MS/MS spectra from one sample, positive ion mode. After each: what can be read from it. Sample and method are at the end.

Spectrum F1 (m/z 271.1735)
131.082 <0.04>,
145.097 <0.04>,
155.085 <0.04> C12H11+,
169.102 <0.03> C13H13+,
173.097 <0.15> C12H13O+ loss of C6H10O,
187.109 <0.02>,
193.102 <0.04> C15H13+ loss of C3H10O2,
197.103 <0.02>,
201.126 <0.02> C14H17O+ loss of C4H6O,
210.105 <0.02>,
211.116 <0.06>,
213.130 <0.02> C15H17O+ loss of C3H6O,
215.120 <0.02>,
229.137 <0.02>,
235.151 <0.02> C18H19+ loss of 2 H2O,
253.161 <0.07> C18H21O+ loss of H2O,
254.162 <0.02>,
271.173 <1.00>
What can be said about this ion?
Tentatively Trenbolone, CC12C=CC3=C4CCC(=O)C=C4CCC3C1CCC2O (C18H22O2, [M+H]+). Estimated probability 0.58. Observed at 3.9 min.
Structure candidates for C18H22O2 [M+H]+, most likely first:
- Trenbolone, CC12C=CC3=C4CCC(=O)C=C4CCC3C1CCC2O: 0.58
- Dienedione, CC12CCC3=C4CCC(=O)C=C4CCC3C1CCC2=O: 0.05
- other: 0.37

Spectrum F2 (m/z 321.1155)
232.090 <0.13>,
248.087 <0.18>,
259.086 <0.08>,
260.084 <0.15>,
261.090 <0.08> C18H13O2+ loss of C2H4O2,
264.081 <0.08>,
275.105 <0.28> C19H15O2+ loss of CH2O2,
276.085 <0.12>,
278.094 <0.08>,
279.104 <1.00> C18H15O3+ loss of C2H2O,
280.108 <0.18>,
291.103 <0.59> C19H15O3+ loss of CH2O,
292.106 <0.18>,
293.112 <0.07>,
303.103 <0.35> C20H15O3+ loss of H2O,
304.106 <0.13>,
306.094 <0.08>,
321.116 <0.09> C20H17O4+ (precursor)
Identity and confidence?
Ion formula probably C20H17O4+. Estimated probability 0.77. Observed at 3.9 min.

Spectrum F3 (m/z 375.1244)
272.075 <0.15>,
277.121 <0.17> C19H17O2+ loss of C4H2O3,
286.109 <0.10>,
287.108 <0.23> C20H15O2+ loss of C3H4O3,
291.104 <0.42> C19H15O3+ loss of C4H4O2,
300.082 <0.30>,
305.120 <0.33> C20H17O3+ loss of C3H2O2,
306.119 <0.13>,
315.104 <1.00> C21H15O3+ loss of C2H4O2,
316.106 <0.27>,
329.112 <0.11>,
333.124 <0.14>,
340.120 <0.11>,
347.124 <0.14> C22H19O4+ loss of CO,
348.128 <0.17>,
357.108 <0.23> C23H17O4+ loss of H2O,
373.218 <0.12>,
375.120 <0.24> C23H19O5+ (precursor)
Annotation?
Ion formula probably C23H19O5+. Estimated probability 0.84. Observed at 4.0 min.

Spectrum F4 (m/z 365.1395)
121.063 <0.04>,
145.065 <0.04> C10H9O+,
279.104 <0.05> C18H15O3+ loss of C4H6O2,
287.073 <0.35> C19H11O3+ loss of C3H10O2,
288.074 <0.09>,
301.092 <0.13>,
302.094 <1.00>,
303.098 <0.24>,
316.109 <0.09>,
318.092 <0.09>,
319.115 <0.04>,
333.115 <0.08> C21H17O4+ loss of CH4O,
334.111 <0.03>
Best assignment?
Ion formula probably C22H21O5+. Estimated probability 0.57. Observed at 4.0 min.
Structure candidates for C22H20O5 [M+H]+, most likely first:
- COC1c2c(O)cccc2C2=C3CCC(=O)c4c(O)ccc(c43)C2C1OC: 0.17
- 3,5,6,7-tetramethoxytriphenylen-2-ol, COc1cc2c(cc1O)c1ccccc1c1cc(OC)c(OC)c(OC)c21: 0.11
- Hypoxylonol D, CCOC1CC(O)C2=C3c4cccc(O)c4C(=O)CC3c3ccc(O)c1c32: 0.09
- other: 0.63

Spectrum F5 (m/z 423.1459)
260.085 <0.04>,
275.109 <0.07> C19H15O2+,
279.101 <0.08> C18H15O3+,
291.101 <0.13> C19H15O3+,
292.105 <0.04>,
299.107 <0.03>,
302.094 <0.04>,
303.104 <1.00> C20H15O3+,
304.107 <0.20>,
305.111 <0.03>,
315.099 <0.03>,
317.095 <0.14>,
330.091 <0.03>,
331.097 <0.12> C21H15O4+ loss of C3H8O3,
332.101 <0.03>,
345.113 <0.03>,
359.094 <0.04>,
405.135 <0.06> C24H21O6+ loss of H2O
What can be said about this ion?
C24H23O7+; most likely C24H22O7 as [M+H]+. No structure assigned. Estimated probability 0.80. Observed at 4.0 min.

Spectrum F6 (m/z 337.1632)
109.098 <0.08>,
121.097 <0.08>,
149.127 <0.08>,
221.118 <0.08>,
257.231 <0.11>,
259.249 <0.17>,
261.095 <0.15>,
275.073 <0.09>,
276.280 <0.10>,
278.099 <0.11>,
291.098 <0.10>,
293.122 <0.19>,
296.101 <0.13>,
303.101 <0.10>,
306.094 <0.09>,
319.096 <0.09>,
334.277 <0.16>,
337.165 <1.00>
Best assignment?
By mass alone: 149.127 C6H17N2O2+. No confident formula. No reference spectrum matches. Observed at 4.1 min.

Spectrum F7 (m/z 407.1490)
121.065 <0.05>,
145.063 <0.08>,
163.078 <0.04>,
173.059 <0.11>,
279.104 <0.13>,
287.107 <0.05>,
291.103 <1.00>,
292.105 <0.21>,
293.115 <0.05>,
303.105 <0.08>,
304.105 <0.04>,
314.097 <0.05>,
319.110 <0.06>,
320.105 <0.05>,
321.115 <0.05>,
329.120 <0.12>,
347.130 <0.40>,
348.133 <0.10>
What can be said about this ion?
Ranked ion formulas (unconfirmed): C19H24ClN4O4+ 0.10. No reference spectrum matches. Observed at 4.2 min.

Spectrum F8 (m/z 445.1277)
275.118 <0.04>,
279.098 <0.10>,
291.100 <0.26>,
292.106 <0.06>,
293.119 <0.05> C19H17O3+,
303.105 <0.10>,
317.104 <0.03>,
321.111 <0.05>,
343.095 <1.00>,
344.098 <0.27>,
409.106 <0.05>
Identity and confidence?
C24H22NaO7+; most likely C24H22O7 as [M+Na]+. No structure assigned. This ion alone may not settle the call. Estimated probability 0.72. Observed at 4.2 min.

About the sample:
Organism or sample type: Streptomyces sp. QL37
Mass spectrometer: microTOF LC
Preparation in this study: Culture extracts diluted 1:10 and analysed by microTOF LC-MS; media controls diluted 1:10 or 1:100.
Genotype: empty vector pSET152
Medium: minimal medium (MM)
Project: Streptomyces species QL37 standards
Tags: standards, pure compounds
